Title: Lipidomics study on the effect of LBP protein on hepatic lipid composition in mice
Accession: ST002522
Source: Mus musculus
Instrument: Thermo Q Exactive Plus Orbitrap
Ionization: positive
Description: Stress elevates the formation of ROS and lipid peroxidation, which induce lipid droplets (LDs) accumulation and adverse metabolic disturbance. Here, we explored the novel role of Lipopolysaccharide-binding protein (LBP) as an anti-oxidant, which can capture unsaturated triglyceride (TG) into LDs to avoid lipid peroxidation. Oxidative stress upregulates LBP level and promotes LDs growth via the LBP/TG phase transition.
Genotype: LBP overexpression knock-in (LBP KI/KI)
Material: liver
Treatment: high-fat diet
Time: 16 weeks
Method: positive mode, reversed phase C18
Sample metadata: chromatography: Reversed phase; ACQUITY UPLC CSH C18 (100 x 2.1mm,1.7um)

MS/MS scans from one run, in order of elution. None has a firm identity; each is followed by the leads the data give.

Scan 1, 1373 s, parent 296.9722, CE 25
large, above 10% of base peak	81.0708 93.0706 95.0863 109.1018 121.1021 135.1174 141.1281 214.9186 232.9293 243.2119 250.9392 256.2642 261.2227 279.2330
Fragments with one fitting formula: 95.0863 C7H11+, 93.0706 C7H9+, 81.0708 C6H9+. No confident formula. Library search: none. The spectrum may be mixed.

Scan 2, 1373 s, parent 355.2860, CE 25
large, above 10% of base peak	81.0709 [C6H9+] 83.0864 [C6H11+] 90.9775 95.0864 [C7H11+] 97.1021 [C7H13+] 109.1021 [C8H13+] 123.1178 [C9H15+] 245.2276 [C18H29+] 258.8635 263.2386 [C18H31O+ (loss of C3H8O3)] 299.2575 308.9015 331.9163 355.2854 [C21H39O4+ precursor]
The ion is C21H39O4+. Estimated probability 0.99.

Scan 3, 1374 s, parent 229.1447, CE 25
small, below 10%	127.0758 [C7H11O2+]
large, above 10% of base peak	81.0711 [C6H9+] 83.0866 [C6H11+] 109.0658 [C7H9O+] 109.1020 [C8H13+] 123.0812 [C8H11O+] 137.0603 137.0966 [C9H13O+ (loss of C3H8O3)] 147.1178 [C11H15+ (loss of CH6O4)] 151.0764 [C9H11O2+ (loss of C3H10O2)] 169.0869 [C9H13O3+ (loss of C3H8O)] 173.1178 [C9H17O3+ (loss of C3H4O)] 187.0970 [C9H15O4+ (loss of C3H6)] 229.1438 [C12H21O4+ precursor]
C12H21O4+; most likely C12H20O4 as [M+H]+. No structure assigned. Estimated probability 0.76.

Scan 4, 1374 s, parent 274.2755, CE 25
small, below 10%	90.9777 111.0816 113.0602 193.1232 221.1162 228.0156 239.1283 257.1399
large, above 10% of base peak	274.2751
Tentative composition C16H36NO2+. The spectrum may be mixed.

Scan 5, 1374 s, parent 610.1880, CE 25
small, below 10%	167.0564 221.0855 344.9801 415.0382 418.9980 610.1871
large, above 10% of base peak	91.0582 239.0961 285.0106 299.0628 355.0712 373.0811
Reads as siloxane background ion. Estimated probability 0.95.

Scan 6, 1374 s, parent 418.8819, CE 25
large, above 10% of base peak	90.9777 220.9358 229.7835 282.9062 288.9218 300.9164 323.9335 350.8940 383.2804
Reads as inorganic or metal-containing ion. Estimated probability 0.80.

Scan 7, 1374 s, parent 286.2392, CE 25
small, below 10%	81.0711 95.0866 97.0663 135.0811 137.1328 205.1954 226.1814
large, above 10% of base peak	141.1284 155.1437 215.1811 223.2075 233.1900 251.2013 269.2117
C16H32NO3+; most likely C16H28O3 as [M+NH4]+. No structure assigned.

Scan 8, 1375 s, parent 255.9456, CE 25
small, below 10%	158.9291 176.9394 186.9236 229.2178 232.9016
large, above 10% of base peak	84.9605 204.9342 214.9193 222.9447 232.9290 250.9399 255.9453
Reads as inorganic or metal-containing ion. Estimated probability 0.80. The spectrum may be mixed.

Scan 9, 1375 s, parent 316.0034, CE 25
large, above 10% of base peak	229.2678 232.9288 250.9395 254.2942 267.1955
Reads as inorganic or metal-containing ion. A better scan would help confirm this. Estimated probability 0.78.

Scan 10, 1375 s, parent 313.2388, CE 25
large, above 10% of base peak	81.0708 [C6H9+] 83.0864 [C6H11+] 90.9773 95.0864 [C7H11+] 97.1019 [C7H13+] 109.1020 [C8H13+] 123.1173 [C9H15+] 217.1961 [C16H25+ (loss of C2H8O4)] 231.2109 248.9018 266.9115 271.2276 277.2167 295.2274
The ion is C18H33O4+. Estimated probability 0.98. The spectrum may be mixed.

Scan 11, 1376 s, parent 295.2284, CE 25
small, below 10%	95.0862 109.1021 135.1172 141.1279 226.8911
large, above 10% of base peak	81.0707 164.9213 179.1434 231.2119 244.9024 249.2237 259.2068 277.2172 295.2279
C18H31O3+; most likely C18H30O3 as [M+H]+. No structure assigned.

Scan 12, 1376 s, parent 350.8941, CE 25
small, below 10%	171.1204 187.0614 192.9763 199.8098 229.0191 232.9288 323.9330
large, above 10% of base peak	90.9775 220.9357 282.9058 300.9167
Reads as inorganic or metal-containing ion. Estimated probability 0.80.

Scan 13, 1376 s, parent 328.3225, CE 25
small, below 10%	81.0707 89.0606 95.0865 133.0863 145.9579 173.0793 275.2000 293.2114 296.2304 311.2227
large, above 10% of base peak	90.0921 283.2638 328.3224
Tentative composition C20H42NO2+. The call may need more than this one scan.

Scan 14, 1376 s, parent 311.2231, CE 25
large, above 10% of base peak	81.0708 [C6H9+] 95.0864 [C7H11+] 109.1020 [C8H13+] 121.1025 [C9H13+] 123.1180 [C9H15+] 135.1175 [C10H15+] 141.1281 [C9H17O+] 164.9214 183.1394 [C11H19O2+] 247.2069 [C17H27O+ (loss of CH2O2 + H2O)] 275.2011 279.2342 293.2119 311.2224 [C18H31O4+ precursor]
The ion is C18H31O4+. Estimated probability 0.97. The spectrum may be mixed.

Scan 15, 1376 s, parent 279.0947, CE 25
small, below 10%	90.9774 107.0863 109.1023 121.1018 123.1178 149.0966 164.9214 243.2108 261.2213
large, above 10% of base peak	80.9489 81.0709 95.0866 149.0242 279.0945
Tentative composition C18H16OP+. The call may need more than this one scan. The spectrum may be mixed.

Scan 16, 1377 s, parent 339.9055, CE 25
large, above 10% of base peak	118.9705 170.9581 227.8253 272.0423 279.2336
Reads as inorganic or metal-containing ion. Estimated probability 0.65.

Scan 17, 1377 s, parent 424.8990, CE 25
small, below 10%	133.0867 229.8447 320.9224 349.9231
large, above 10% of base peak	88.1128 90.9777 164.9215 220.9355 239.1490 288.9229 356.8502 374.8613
Fragments with one fitting formula: 133.0867 C6H13O3+, 88.1128 C5H14N+. No confident formula. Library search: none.

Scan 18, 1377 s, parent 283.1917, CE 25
large, above 10% of base peak	81.0708 [C6H9+] 89.0603 95.0862 [C7H11+] 109.1018 [C8H13+] 121.1019 [C9H13+] 123.1176 [C9H15+] 125.0967 [C8H13O+] 133.0865 135.1174 [C10H15+] 232.9289 247.1704 [C16H23O2+ (loss of 2 H2O)] 265.1807 265.2169 283.1937 [C16H27O4+ precursor]
C16H27O4+; most likely C16H26O4 as [M+H]+. No structure assigned. Estimated probability 0.76. The spectrum may be mixed.

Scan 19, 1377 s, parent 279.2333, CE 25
large, above 10% of base peak	80.9488 81.0708 [C6H9+] 95.0864 [C7H11+] 107.0859 [C8H11+] 109.1019 [C8H13+] 121.1020 [C9H13+] 123.1177 [C9H15+] 135.1174 [C10H15+] 149.0240 149.0966 [C10H13O+] 164.9210 243.2122 [C18H27+ (loss of 2 H2O)] 261.2224 [C18H29O+ (loss of H2O)] 279.2328 [C18H31O2+ precursor]
The ion is C18H31O2+. Estimated probability 1.00. The spectrum may be mixed.

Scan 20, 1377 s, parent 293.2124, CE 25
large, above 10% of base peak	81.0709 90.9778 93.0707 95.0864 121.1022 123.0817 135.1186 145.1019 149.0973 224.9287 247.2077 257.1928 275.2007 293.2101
Mass differences fit 2 H2O to 257.1928, CH2O2 to 247.2077. Fragments with one fitting formula: 149.0973 C10H13O+, 145.1019 C11H13+, 135.1186 C10H15+, 123.0817 C8H11O+, 121.1022 C9H13+, 95.0864 C7H11+, 93.0707 C7H9+, 81.0709 C6H9+. No confident formula. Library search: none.

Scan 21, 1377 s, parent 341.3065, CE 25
large, above 10% of base peak	80.9487 81.0708 [C6H9+] 83.0864 [C6H11+] 90.9775 95.0863 [C7H11+] 97.1016 [C7H13+] 109.1020 [C8H13+] 121.1021 [C9H13+] 245.2266 249.1871 263.2379 267.1974 299.2596 [C18H35O3+ (loss of C3H6)] 341.3078 [C21H41O3+ precursor]
C21H41O3+; most likely C21H40O3 as [M+H]+. No structure assigned. Estimated probability 0.80. The spectrum may be mixed.

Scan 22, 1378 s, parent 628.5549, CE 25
large, above 10% of base peak	107.9213 109.1019 [C8H13+] 259.1333 288.9213 313.2750 [C19H37O3+] 355.0717 355.2866 [C21H39O4+] 383.3159 424.8369 439.3773 523.4684 529.0092 575.5044 593.5172 [C37H69O5+ (loss of H2O + NH3)]
C37H74NO6+; most likely C37H70O6 as [M+NH4]+. No structure assigned. A better scan would help confirm this. Estimated probability 0.86.

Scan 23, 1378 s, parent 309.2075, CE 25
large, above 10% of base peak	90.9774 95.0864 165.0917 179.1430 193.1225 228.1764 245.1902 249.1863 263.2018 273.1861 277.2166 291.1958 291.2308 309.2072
The ion is C18H29O4+. This ion alone may not settle the call. The spectrum may be mixed.

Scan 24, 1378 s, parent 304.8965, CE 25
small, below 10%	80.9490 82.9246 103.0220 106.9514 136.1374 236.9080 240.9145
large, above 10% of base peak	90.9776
Reads as inorganic or metal-containing ion. A better scan would help confirm this. Estimated probability 0.78.

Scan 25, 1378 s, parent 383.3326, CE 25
small, below 10%	81.0709 [C6H9+] 95.0863 [C7H11+] 107.0502 [C7H7O+] 135.1176 [C10H15+] 157.1022 [C12H13+] 163.1495 [C12H19+] 247.2426 336.8978 365.3209
large, above 10% of base peak	383.3321 [C27H43O+ precursor]
Tentatively 3,5-cholestadien-7-one, CC(C)CCCC(C)C1CCC2C3C(=O)C=C4C=CCCC4(C)C3CCC12C (C27H42O, [M+H]+). Estimated probability 0.51.
Structure candidates, most likely first: 3,5-cholestadien-7-one, CC(C)CCCC(C)C1CCC2C3C(=O)C=C4C=CCCC4(C)C3CCC12C as [M+H]+, p=51%; CC(C)CCCC(C)C1CCC2C3=CC=C4CC(=O)CCC4(C)C3CCC21C as [M+H]+, p=13%; 7-Oxocholesterol, CC(C)CCCC(C)C1CCC2C3C(=O)C=C4CC(O)CCC4(C)C3CCC12C as [M+H-H2O]+, p=4%; CC(C)CCCC(C)C1CCC2C3C(C=O)=C4C=CCCC4(C)C3CCC12C as [M+H]+, p=4%; not listed, p=28%

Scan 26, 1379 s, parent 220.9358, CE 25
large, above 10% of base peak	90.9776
Reads as inorganic or metal-containing ion. Estimated probability 0.65.

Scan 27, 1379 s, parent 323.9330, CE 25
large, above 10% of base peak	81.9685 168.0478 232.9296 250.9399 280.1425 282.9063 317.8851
Reads as inorganic or metal-containing ion. A better scan would help confirm this. Estimated probability 0.78.

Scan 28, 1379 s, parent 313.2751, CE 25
small, below 10%	217.1955
large, above 10% of base peak	81.0708 [C6H9+] 83.0863 [C6H11+] 90.9774 95.0864 [C7H11+] 97.1020 [C7H13+] 109.1017 [C8H13+] 123.1175 [C9H15+] 248.9021 266.9122 271.2273 277.2154 295.2276 313.2747 [C19H37O3+ precursor]
The ion is C19H37O3+. A better scan would help confirm this. Estimated probability 0.93. The spectrum may be mixed.

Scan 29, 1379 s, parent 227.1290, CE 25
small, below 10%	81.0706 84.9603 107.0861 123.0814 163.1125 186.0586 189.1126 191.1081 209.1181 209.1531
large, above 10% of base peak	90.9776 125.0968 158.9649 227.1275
Tentative composition C12H19O4+. May be an in-source fragment. Some main peaks are unassigned, so the spectrum may be mixed. The spectrum may be mixed.
